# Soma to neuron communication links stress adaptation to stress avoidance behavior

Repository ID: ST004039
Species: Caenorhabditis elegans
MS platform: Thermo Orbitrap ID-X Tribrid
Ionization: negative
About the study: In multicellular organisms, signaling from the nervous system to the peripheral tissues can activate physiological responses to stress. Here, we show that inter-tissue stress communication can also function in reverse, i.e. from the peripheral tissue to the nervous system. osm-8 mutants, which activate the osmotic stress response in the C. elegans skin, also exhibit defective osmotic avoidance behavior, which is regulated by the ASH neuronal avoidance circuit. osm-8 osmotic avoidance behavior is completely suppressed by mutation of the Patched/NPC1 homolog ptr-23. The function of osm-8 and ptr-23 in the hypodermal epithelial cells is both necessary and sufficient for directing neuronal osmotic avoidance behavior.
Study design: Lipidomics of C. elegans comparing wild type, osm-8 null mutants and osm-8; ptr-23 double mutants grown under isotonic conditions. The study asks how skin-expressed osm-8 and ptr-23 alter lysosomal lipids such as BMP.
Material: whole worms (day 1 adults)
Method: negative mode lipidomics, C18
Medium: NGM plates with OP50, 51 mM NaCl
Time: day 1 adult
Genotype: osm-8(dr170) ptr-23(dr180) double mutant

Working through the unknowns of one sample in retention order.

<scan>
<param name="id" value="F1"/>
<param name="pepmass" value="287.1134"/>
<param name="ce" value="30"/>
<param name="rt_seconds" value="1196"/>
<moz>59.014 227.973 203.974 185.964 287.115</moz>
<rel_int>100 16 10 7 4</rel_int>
<ion>"C2H3O2-" "" "" "" "precursor"</ion>
</scan>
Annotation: Best ion formula, uncertain: C13H19O7-. Confidence 0.56. The spectrum may be mixed.

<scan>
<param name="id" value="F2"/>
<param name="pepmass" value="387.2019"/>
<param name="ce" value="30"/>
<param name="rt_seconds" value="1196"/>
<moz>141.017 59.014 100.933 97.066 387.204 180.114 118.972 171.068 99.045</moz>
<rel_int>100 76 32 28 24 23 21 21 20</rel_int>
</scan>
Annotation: Best ion formula, uncertain: C19H31O8-. A better scan would help confirm this. Much of the strong signal is not assigned to this ion. The spectrum may be mixed.

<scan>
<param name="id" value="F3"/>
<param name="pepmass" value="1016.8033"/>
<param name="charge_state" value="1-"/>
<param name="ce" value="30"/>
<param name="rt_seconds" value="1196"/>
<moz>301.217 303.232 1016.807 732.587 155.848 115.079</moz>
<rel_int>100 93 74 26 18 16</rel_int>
<ion>"C20H29O2-" "C20H31O2-" "precursor" "" "" ""</ion>
</scan>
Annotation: C61H111NO8P-; most likely C61H112NO8P as [M-H]-. No structure assigned. Confidence 0.83.
Structure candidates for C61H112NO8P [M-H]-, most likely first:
  16% CCC=CCC=CCC=CCC=CCC=CCCCC(=O)OC(COCCCCCCCCCCCCCCCCCC)COP(=O)(O)OCCNC(=O)CCCCCCCCCCCCCCCCC
  6% CCC=CCC=CCC=CCC=CCC=CCCCC(=O)OC(COCCCCCCCCCCCCCCCCCCCC)COP(=O)(O)OCCNC(=O)CCCCCCCCCCCCCCC
  5% CCC=CCC=CCC=CCC=CCC=CCCCC(=O)OC(COCCCCCCCCCCCCCCCCCCCCCC)COP(=O)(O)OCCNC(=O)CCCCCCCCCCCCC
  73% not listed
